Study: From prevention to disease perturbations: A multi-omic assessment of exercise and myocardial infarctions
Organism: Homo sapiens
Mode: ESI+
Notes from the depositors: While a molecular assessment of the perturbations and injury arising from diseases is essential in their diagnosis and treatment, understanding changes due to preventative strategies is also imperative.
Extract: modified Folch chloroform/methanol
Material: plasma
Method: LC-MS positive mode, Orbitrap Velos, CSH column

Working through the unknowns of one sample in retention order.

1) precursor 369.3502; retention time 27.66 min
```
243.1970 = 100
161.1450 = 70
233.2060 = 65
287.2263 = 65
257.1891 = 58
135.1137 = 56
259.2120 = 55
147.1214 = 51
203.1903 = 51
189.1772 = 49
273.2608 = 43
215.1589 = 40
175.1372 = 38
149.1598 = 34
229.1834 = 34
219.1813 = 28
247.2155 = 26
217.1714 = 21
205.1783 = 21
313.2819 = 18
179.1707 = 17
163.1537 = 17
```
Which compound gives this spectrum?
Composition C27H45+; not identified further. A better scan would help confirm this. Some main peaks are unassigned, so the spectrum may be mixed.

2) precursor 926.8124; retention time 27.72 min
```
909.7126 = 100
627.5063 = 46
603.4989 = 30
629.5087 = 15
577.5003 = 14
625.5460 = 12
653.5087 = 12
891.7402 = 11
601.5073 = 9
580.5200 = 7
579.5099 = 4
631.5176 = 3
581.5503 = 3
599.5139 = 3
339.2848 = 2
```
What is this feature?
Best ion formula, uncertain: C59H108NO6+. Some main peaks are unassigned, so the spectrum may be mixed.

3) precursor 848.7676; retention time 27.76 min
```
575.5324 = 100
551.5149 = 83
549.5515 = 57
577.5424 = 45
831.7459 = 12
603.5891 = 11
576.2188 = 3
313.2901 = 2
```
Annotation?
Composition C53H102NO6+; not identified further. A better scan would help confirm this.

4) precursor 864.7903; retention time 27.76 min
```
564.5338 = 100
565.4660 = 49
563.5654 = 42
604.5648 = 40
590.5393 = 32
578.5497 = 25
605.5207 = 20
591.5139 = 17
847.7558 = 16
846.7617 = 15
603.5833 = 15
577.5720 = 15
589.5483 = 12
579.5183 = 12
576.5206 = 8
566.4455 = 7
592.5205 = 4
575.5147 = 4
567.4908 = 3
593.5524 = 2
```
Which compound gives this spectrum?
Composition C54H104NO6+; not identified further. The selected precursor is its M+2 isotope peak.

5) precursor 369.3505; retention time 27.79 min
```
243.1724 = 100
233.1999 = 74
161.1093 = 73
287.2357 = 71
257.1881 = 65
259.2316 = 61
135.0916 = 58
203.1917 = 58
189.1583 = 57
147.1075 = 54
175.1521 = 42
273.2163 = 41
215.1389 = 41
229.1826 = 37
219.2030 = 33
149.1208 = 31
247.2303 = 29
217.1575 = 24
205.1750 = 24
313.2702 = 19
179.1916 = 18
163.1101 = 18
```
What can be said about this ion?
Best ion formula, uncertain: C27H45+. A better scan would help confirm this. Some main peaks are unassigned, so the spectrum may be mixed.

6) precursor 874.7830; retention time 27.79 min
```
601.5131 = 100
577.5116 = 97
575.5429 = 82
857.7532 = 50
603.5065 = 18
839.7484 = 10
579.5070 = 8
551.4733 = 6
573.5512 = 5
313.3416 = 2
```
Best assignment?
Composition C55H104NO6+; not identified further.

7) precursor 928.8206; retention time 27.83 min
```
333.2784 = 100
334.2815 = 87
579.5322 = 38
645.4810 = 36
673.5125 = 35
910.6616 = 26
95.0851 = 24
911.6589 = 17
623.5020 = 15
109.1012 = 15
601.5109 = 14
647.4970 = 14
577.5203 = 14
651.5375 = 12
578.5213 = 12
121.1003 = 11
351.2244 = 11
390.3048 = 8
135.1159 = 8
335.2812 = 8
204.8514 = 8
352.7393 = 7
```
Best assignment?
Best ion formula, uncertain: C59H108NO6+. The selected precursor is its M+2 isotope peak.

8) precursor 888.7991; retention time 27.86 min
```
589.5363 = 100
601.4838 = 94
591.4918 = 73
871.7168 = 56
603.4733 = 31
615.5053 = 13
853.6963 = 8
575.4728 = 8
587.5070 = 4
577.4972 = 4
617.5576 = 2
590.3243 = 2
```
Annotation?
Best ion formula, uncertain: C56H106NO6+. Some main peaks are unassigned, so the spectrum may be mixed.
